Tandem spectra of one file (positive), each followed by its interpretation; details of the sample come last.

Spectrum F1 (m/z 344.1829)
strong (10-100%): 70.0655 [C4H8N+]	185.0923 [C8H13N2O3+]	86.0966 [C5H12N+]	229.1550 [C11H21N2O3+]	72.0812 [C4H10N+]	213.0872 [C9H13N2O4+]	228.1347 [C10H18N3O3+]	344.1822 [C15H26N3O6+ precursor]. weak (0-10%): 88.0395 [C3H6NO2+]	309.1442 [C15H21N2O5+ loss of H2O + NH3]	132.1021 [C6H14NO2+]	167.0817 [C8H11N2O2+]	117.1024 [C5H13N2O+]	125.0711 [C6H9N2O+]	116.0708 [C5H10NO2+]	200.1399 [C9H18N3O2+]	239.1395 [C12H19N2O3+]	267.1340 [C13H19N2O4+ loss of C2H7NO2]	196.0608 [C9H10NO4+]	153.1027 [C8H13N2O+]	84.0809 [C5H10N+]	230.1579.
[M+H]+ of C15H25N3O6; a weak lead is Asp-Pro-Ile, CCC(C)C(NC(=O)C1CCCN1C(=O)C(N)CC(=O)O)C(=O)O or something close to it. Confidence 0.52. It comes off at 82 s.
Possible structures for C15H25N3O6 [M+H]+ (probability): 0.24 Asp-Pro-Ile, CCC(C)C(NC(=O)C1CCCN1C(=O)C(N)CC(=O)O)C(=O)O | 0.16 Asp-Pro-Leu, CC(C)CC(NC(=O)C1CCCN1C(=O)C(N)CC(=O)O)C(=O)O | 0.60 not listed

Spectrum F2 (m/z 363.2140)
strong (10-100%): 309.1807 [C16H25N2O4+ loss of 3 H2O]	150.0917 [C9H12NO+]	203.1028 [C8H15N2O4+]	186.1126 [C9H16NO3+]	86.0967 [C5H12N+]	217.1373	231.0979 [C9H15N2O5+]	72.0812 [C4H10N+]	310.1841	140.0708 [C7H10NO2+]	74.0604 [C3H8NO+]	152.1073 [C9H14NO+]	263.1755 [C15H23N2O2+]	164.1073 [C10H14NO+]	327.1917 [C16H27N2O5+ loss of 2 H2O]	70.0655 [C4H8N+]. weak (0-10%): 172.1158	168.1022 [C9H14NO2+]	168.0658 [C8H10NO3+]	200.1283 [C10H18NO3+]	132.1021 [C6H14NO2+]	345.2024 [C16H29N2O6+ loss of H2O].
Ion C16H31N2O7+, likely [M+H]+ of C16H30N2O7; structure open. Confidence 0.76. It comes off at 83 s.

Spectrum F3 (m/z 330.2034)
strong (10-100%): 70.0655 [C4H8N+]	229.1550 [C11H21N2O3+]	171.1131 [C8H15N2O2+]	330.2027 [C15H28N3O5+ precursor]	199.1079 [C9H15N2O3+]	86.0967 [C5H12N+]	74.0604 [C3H8NO+]	129.1024 [C6H13N2O+]	84.0810 [C5H10N+]	230.1584. weak (0-10%): 72.0811 [C4H10N+]	116.0708 [C5H10NO2+]	130.0865 [C6H12NO2+]	187.1443 [C9H19N2O2+]	175.1079 [C7H15N2O3+]	153.1025 [C8H13N2O+]	132.1020 [C6H14NO2+]	155.0817 [C7H11N2O2+]	84.0447 [C4H6NO+]	127.0868 [C6H11N2O+]	110.0715 [C5H8N3+]	157.0974 [C7H13N2O2+].
Ion C15H28N3O5+, likely [M+H]+ of C15H27N3O5; structure open. Class: Carboxylic acids and derivatives. Confidence 0.98. It comes off at 89 s.
Possible structures for C15H27N3O5 [M+H]+ (probability): 0.27 Thr-Pro-Ile, CCC(C)C(NC(=O)C1CCCN1C(=O)C(N)C(C)O)C(=O)O | 0.15 Thr-Pro-Leu, CC(C)CC(NC(=O)C1CCCN1C(=O)C(N)C(C)O)C(=O)O | 0.58 not listed

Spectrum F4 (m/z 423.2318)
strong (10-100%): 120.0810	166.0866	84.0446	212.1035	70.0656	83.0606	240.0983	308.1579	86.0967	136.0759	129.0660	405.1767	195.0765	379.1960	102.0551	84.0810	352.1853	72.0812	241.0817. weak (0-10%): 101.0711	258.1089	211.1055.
Small ions: 102.0551 C4H8NO2+, 101.0711 C4H9N2O+, 86.0967 C5H12N+, 84.0810 C5H10N+, 84.0446 C4H6NO+, 83.0606 C4H7N2+, 72.0812 C4H10N+, 70.0656 C4H8N+. Often a marker: 86.0967 (leucine or isoleucine immonium), 84.0446 (glutamate or glutamine fragment), 70.0656 (proline immonium); isomers are possible. No formula scored well. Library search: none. It comes off at 92 s.

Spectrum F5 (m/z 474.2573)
strong (10-100%): 86.0967 [C5H12N+]	70.0656 [C4H8N+]	72.0812 [C4H10N+]	147.0767 [C5H11N2O3+]	129.1024 [C6H13N2O+]	84.0447 [C4H6NO+]	130.0501 [C5H8NO3+]	187.1081 [C8H15N2O3+]	84.0811 [C5H10N+]	260.1615 [C11H22N3O4+]	183.1129 [C9H15N2O2+]	229.1187 [C10H17N2O4+]	215.1038 [C9H15N2O4+]	228.1341 [C10H18N3O3+]	102.0552 [C4H8NO2+]	101.0712 [C4H9N2O+]	116.0708 [C5H10NO2+]	215.1393 [C10H19N2O3+]. weak (0-10%): 157.0973 [C7H13N2O2+]	201.1236 [C9H17N2O3+]	118.0865 [C5H12NO2+]	243.1346 [C11H19N2O4+].
Best ion formula, uncertain: C20H36N5O8+. Confidence 0.74. It comes off at 92 s.

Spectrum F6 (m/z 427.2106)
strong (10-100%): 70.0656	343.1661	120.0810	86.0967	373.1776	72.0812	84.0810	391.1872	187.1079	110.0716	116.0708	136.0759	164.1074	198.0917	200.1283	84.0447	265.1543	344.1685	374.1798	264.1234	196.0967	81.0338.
Precursor loses 3 H2O to 373.1776. Small ions: 116.0708 C5H10NO2+, 86.0967 C5H12N+, 84.0810 C5H10N+, 84.0447 C4H6NO+, 72.0812 C4H10N+, 70.0656 C4H8N+. Often a marker: 86.0967 (leucine or isoleucine immonium), 84.0810 (lysine or pipecolate immonium), 84.0447 (glutamate or glutamine fragment); isomers are possible. Formula candidates: C20H31N2O8+ (score 0.17, explains 96%). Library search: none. It comes off at 92 s.

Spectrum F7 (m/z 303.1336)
strong (10-100%): 303.1338 [C16H19N2O4+ precursor]	86.0967 [C5H12N+]	70.0656 [C4H8N+]	136.1123 [C9H14N+]	120.0810	134.0965 [C9H12N+]	84.0811 [C5H10N+]	72.0812 [C4H10N+]	164.1073 [C10H14NO+]	96.0446 [C5H6NO+]	116.0709 [C5H10NO2+]	143.1183	129.1024 [C6H13N2O+]. weak (0-10%): 134.0811 [C5H12NO3+]	162.0916 [C10H12NO+]	84.0447 [C4H6NO+]	180.1023 [C10H14NO2+]	74.0604 [C3H8NO+]	80.0499 [C5H6N+]	130.0864 [C6H12NO2+]	81.0338 [C5H5O+]	110.0714.
Best ion formula, uncertain: C16H19N2O4+. A better scan would help confirm this. Confidence 0.72. It comes off at 95 s.
Possible structures for C16H18N2O4 [M+H]+ (probability): 0.42 Aspergillspin B, OCC(O)C(O)CC(O)c1nccc2c1[nH]c1ccccc12 | 0.58 not listed

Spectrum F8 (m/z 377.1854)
strong (10-100%): 70.0656 [C4H8N+]	120.0810	86.0967 [C5H12N+]	116.0708 [C5H10NO2+]	187.0869 [C11H11N2O+]	72.0812 [C4H10N+]	84.0810 [C5H10N+]	99.0555 [C4H7N2O+]	230.1106	136.0760 [C8H10NO+]	104.0530 [C4H10NS+]	132.0810 [C9H10N+]	262.1187 [C13H16N3O3+]	258.1240 [C14H16N3O2+]	159.0919 [C10H11N2+]	217.0982 [C12H13N2O2+]	110.0714 [C5H8N3+]	84.0447 [C4H6NO+]	230.1305 [C13H16N3O+]	102.0551 [C4H8NO2+]	196.0607 [C9H10NO4+]	130.0653 [C9H8N+].
Ion C15H29N4O5S+, likely [M+H]+ of C15H28N4O5S; structure open. A better scan would help confirm this. Confidence 0.84. It comes off at 97 s.

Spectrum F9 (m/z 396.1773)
strong (10-100%): 203.1028 [C8H15N2O4+]	231.0972 [C9H15N2O5+]	140.0708 [C7H10NO2+]	86.0979	120.0810	74.0617	168.0658 [C8H10NO3+]	166.0865 [C9H12NO2+]	185.0923 [C8H13N2O3+]	70.0668	136.0759 [C8H10NO+]	101.0723	102.0564	251.1025 [C12H15N2O4+]	84.0459	204.1063. weak (0-10%): 84.0823	277.1183 [C14H17N2O4+]	159.0766 [C6H11N2O3+]	72.0824	232.1004	156.0770 [C6H10N3O2+].
[M+H]+ of C18H25N3O7; a weak lead is Thr-Glu-Phe, CC(O)C(N)C(=O)NC(CCC(=O)O)C(=O)NC(Cc1ccccc1)C(=O)O or something close to it. Class: Carboxylic acids and derivatives. Confidence 0.65. It comes off at 100 s.
Possible structures for C18H25N3O7 [M+H]+ (probability): 0.65 Thr-Glu-Phe, CC(O)C(N)C(=O)NC(CCC(=O)O)C(=O)NC(Cc1ccccc1)C(=O)O | 0.07 Glu-Thr-Phe, CC(O)C(NC(=O)C(N)CCC(=O)O)C(=O)NC(Cc1ccccc1)C(=O)O | 0.28 not listed

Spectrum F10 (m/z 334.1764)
strong (10-100%): 187.1079 [C8H15N2O3+]	70.0655 [C4H8N+]	120.0810	86.0967 [C5H12N+]	132.0810 [C9H10N+]	188.0710 [C11H10NO2+]	130.0653 [C9H8N+]	72.0812 [C4H10N+]	159.0919 [C10H11N2+]	174.1325	216.1137 [C12H14N3O+]	334.1762 [C17H24N3O4+ precursor]	173.1288 [C8H17N2O2+]	187.0874 [C11H11N2O+]	217.1344 [C13H17N2O+]	270.1239 [C15H16N3O2+ loss of C2H8O2]	316.1290	244.1084 [C13H14N3O2+ loss of C4H10O2]	84.0810 [C5H10N+]	170.0604 [C11H8NO+]. weak (0-10%): 116.0707 [C5H10NO2+]	245.1304 [C14H17N2O2+ loss of C3H7NO2].
Best ion formula, uncertain: C17H24N3O4+. Confidence 0.66. It comes off at 103 s.

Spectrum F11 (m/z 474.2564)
strong (10-100%): 86.0966 [C5H12N+]	70.0655 [C4H8N+]	72.0812 [C4H10N+]	229.1548 [C11H21N2O3+]	229.1191 [C10H17N2O4+]	201.1236 [C9H17N2O3+]	102.0551 [C4H8NO2+]	132.1021 [C6H14NO2+]	243.1350 [C11H19N2O4+]	84.0446 [C4H6NO+]	84.0810 [C5H10N+]	136.0760 [C8H10NO+]	245.1133 [C10H17N2O5+]	183.1130 [C9H15N2O2+]	116.0708 [C5H10NO2+]	118.0864 [C5H12NO2+]	110.0715 [C5H8N3+]. weak (0-10%): 230.1583	215.1392 [C10H19N2O3+]	214.1187 [C9H16N3O3+]	87.0556 [C3H7N2O+]	187.1080 [C8H15N2O3+].
Best ion formula, uncertain: C20H36N5O8+. Confidence 0.51. It comes off at 103 s.

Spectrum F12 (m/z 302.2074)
strong (10-100%): 157.1338 [C8H17N2O+]	86.0966 [C5H12N+]	185.1287 [C9H17N2O2+]. weak (0-10%): 158.1375	72.0811 [C4H10N+]	87.0999	118.0864 [C5H12NO2+]	186.1322	70.0655.
[M+H]+ of C14H27N3O4; a weak lead is Ala-Ile-Val, CCC(C)C(NC(=O)C(C)N)C(=O)NC(C(=O)O)C(C)C or something close to it. Confidence 0.58. It comes off at 104 s.
Possible structures for C14H27N3O4 [M+H]+ (probability): 0.58 Ala-Ile-Val, CCC(C)C(NC(=O)C(C)N)C(=O)NC(C(=O)O)C(C)C | 0.06 Ala-Leu-Val, CC(C)CC(NC(=O)C(C)N)C(=O)NC(C(=O)O)C(C)C | 0.36 not listed

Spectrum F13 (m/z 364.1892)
strong (10-100%): 70.0655 [C4H8N+]	187.1444 [C9H19N2O2+]	86.0967 [C5H12N+]	116.0708 [C5H10NO2+]	217.1187 [C9H17N2O4+]	120.0809	188.0709 [C11H10NO2+]	72.0812 [C4H10N+]	84.0810 [C5H10N+]	205.0975	74.0604 [C3H8NO+]	215.1396 [C10H19N2O3+]	221.1288 [C12H17N2O2+]	176.1072 [C11H14NO+]	101.0712 [C4H9N2O+]	159.0921 [C10H11N2+]	110.0715 [C5H8N3+]. weak (0-10%): 84.0447 [C4H6NO+]	364.1882 [C15H30N3O5S+ precursor]	188.1478	217.1348 [C13H17N2O+]	131.0817 [C5H11N2O2+].
[M+H]+ of C15H29N3O5S; a weak lead is Ile-Met-Thr, CCC(C)C(N)C(=O)NC(CCSC)C(=O)NC(C(=O)O)C(C)O or something close to it. Confidence 0.52. It comes off at 105 s.

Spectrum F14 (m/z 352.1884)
strong (10-100%): 143.1181 [C7H15N2O+]	86.0966 [C5H12N+]	182.0814 [C9H12NO3+]	136.0759 [C8H10NO+]	171.1131 [C8H15N2O2+]	165.0549 [C9H9O3+]	75.0556 [C2H7N2O+]	70.0655 [C4H8N+]. weak (0-10%): 84.0810 [C5H10N+]	144.1217	173.1287 [C8H17N2O2+]	239.1030 [C11H15N2O4+]	72.0811 [C4H10N+]	87.0998	120.0809	69.0703 [C5H9+]	174.1326	116.0707	183.0850	129.1024.
[M+H]+ of C17H25N3O5; a weak lead is Gly-Ile-Tyr, CCC(C)C(NC(=O)CN)C(=O)NC(Cc1ccc(O)cc1)C(=O)O or something close to it. Confidence 0.51. It comes off at 106 s.
Possible structures for C17H25N3O5 [M+H]+ (probability): 0.07 Gly-Leu-Tyr, CC(C)CC(NC(=O)CN)C(=O)NC(Cc1ccc(O)cc1)C(=O)O | 0.06 Gly-Ile-Tyr, CCC(C)C(NC(=O)CN)C(=O)NC(Cc1ccc(O)cc1)C(=O)O | 0.06 Ile-Gly-Tyr, CCC(C)C(N)C(=O)NCC(=O)NC(Cc1ccc(O)cc1)C(=O)O | 0.05 Leu-Gly-Tyr, CC(C)CC(N)C(=O)NCC(=O)NC(Cc1ccc(O)cc1)C(=O)O | 0.76 not listed

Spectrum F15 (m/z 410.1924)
strong (10-100%): 86.0966 [C5H12N+]	136.0759 [C8H10NO+]	70.0655 [C4H8N+]	201.1236 [C9H17N2O3+]	265.1183 [C13H17N2O4+]	72.0812 [C4H10N+]	200.1395 [C9H18N3O2+]	229.1185 [C10H17N2O4+]	84.0810 [C5H10N+]	183.1131 [C9H15N2O2+]	120.0809	293.1130 [C14H17N2O5+]	116.0707 [C5H10NO2+]	182.0815 [C9H12NO3+]. weak (0-10%): 84.0446 [C4H6NO+]	102.0551 [C4H8NO2+]	110.0715 [C5H8N3+]	137.0792	118.0864 [C5H12NO2+]	202.0864 [C12H12NO2+]	165.0547 [C9H9O3+]	87.0999.
[M+H]+ of C19H27N3O7; a weak lead is Glu-Tyr-Val, CC(C)C(NC(=O)C(Cc1ccc(O)cc1)NC(=O)C(N)CCC(=O)O)C(=O)O or something close to it. Confidence 0.52. It comes off at 108 s.
Possible structures for C19H27N3O7 [M+H]+ (probability): 0.14 Tyr-Glu-Val, CC(C)C(NC(=O)C(CCC(=O)O)NC(=O)C(N)Cc1ccc(O)cc1)C(=O)O | 0.05 Glu-Tyr-Val, CC(C)C(NC(=O)C(Cc1ccc(O)cc1)NC(=O)C(N)CCC(=O)O)C(=O)O | 0.81 not listed

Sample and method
Organism: Mus musculus
Instrument: Q Exactive
Strain: C57BL/6N
Method: C18 UHPLC, Q Exactive, positive mode
Material: feces
Data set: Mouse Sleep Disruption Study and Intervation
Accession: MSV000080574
